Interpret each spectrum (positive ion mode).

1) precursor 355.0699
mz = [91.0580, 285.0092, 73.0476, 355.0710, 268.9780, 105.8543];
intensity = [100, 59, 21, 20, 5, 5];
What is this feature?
Reads as siloxane background ion. Estimated probability 0.95. Elutes at 1.0 min.

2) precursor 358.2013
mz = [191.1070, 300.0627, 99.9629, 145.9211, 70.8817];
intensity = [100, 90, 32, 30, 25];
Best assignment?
The ion is C21H28NO4+. Some main peaks are unassigned, so the spectrum may be mixed. Elutes at 1.0 min.

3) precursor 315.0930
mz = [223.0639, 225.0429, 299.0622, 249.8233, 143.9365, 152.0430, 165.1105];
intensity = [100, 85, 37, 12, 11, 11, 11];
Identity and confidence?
Reads as siloxane background ion. Estimated probability 0.95. Elutes at 1.0 min.

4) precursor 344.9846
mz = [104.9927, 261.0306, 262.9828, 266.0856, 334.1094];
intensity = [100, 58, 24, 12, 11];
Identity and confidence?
Formula candidates: C13H8Cl2FN2O4+, score 0.27. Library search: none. Elutes at 1.1 min.

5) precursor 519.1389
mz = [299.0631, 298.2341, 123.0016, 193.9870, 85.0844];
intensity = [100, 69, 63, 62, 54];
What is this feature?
Reads as siloxane background ion. A better scan would help confirm this. Estimated probability 0.93. Elutes at 1.1 min.

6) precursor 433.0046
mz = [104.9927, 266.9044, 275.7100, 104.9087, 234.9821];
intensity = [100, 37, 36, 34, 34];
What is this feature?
Reads as inorganic or metal-containing ion. Estimated probability 0.65. Elutes at 1.0 min.

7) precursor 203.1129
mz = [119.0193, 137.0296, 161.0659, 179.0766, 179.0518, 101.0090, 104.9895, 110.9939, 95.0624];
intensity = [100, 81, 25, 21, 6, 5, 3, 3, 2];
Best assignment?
Reads as magnesium adduct ion (MgC8H19O4+). Estimated probability 0.80. Elutes at 1.0 min.

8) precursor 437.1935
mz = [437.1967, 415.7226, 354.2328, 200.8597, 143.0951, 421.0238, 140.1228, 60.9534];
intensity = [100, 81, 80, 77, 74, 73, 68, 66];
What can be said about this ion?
Best ion formula, uncertain: C24H30NaO6+. Another ion of the same compound would help confirm this. Some main peaks are unassigned, so the spectrum may be mixed. Elutes at 1.1 min.

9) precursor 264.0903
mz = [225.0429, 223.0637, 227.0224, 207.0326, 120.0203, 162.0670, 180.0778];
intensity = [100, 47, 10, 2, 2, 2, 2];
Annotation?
Reads as siloxane background ion. Estimated probability 0.95. Elutes at 1.0 min.

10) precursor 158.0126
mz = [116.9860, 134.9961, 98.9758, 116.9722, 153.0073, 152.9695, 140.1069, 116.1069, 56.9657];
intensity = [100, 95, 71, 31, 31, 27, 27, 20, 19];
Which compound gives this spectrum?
Reads as inorganic or metal-containing ion. Estimated probability 0.80. Elutes at 1.0 min.

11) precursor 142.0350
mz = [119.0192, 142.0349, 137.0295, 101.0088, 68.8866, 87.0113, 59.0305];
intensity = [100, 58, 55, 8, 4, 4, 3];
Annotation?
Reads as magnesium adduct ion (MgC4H8NO3+). Estimated probability 0.95. Elutes at 1.1 min.

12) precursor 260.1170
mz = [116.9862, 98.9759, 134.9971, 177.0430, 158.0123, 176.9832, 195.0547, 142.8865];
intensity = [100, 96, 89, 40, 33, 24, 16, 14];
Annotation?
Reads as calcium adduct ion (CaC10H22NO4+). Estimated probability 0.93. Elutes at 1.1 min.

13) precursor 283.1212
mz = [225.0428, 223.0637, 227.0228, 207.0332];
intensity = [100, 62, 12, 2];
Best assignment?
Reads as siloxane background ion. Estimated probability 0.95. Elutes at 1.0 min.

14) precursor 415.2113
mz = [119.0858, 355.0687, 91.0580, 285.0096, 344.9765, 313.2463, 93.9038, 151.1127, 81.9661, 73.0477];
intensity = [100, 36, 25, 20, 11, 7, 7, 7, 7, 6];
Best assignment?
Best ion formula, uncertain: C24H31O6+. Estimated probability 0.75. The spectrum may be mixed. Elutes at 1.1 min.
Chance of each structure: Schizandrin, COc1cc2c(c(OC)c1OC)-c1c(cc(OC)c(OC)c1OC)CC(C)(O)C(C)C2 as [M+H-H2O]+, p=30%; Dimethyldibenzylidene sorbitol, Cc1ccc(C2OC3COC(c4ccc(C)c(C)c4)OC3C(C(O)CO)O2)cc1C as [M+H]+, p=4%; something else, p=66%
Peaks: 151.1127 C10H15O+; 119.0858 C9H11+

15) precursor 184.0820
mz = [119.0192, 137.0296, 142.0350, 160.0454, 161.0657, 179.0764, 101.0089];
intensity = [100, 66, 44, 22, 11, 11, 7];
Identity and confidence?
Reads as magnesium adduct ion (MgC7H14NO3+). Estimated probability 0.67. Elutes at 1.0 min.

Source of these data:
Organism or sample type: Homo sapiens
MS platform: Thermo Scientific Q Exactive Orbitrap
Sample metadata: treatment: intracerebroventricular transplantation of allogeneic neural stem cells; clinical group: secondary progressive multiple sclerosis; material: cerebrospinal fluid; method: lipidomics positive mode; time: 12 months after transplantation; time group: FU12
Project: Intracerebroventricular Transplantation of Foetal Allogeneic Neural Stem Cells in Patients with Secondary Progressive Multiple Sclerosis (hNSC-SPMS): a phase I dose-escalation clinical trial - Metabolomics Analysis of Human CSF
Repository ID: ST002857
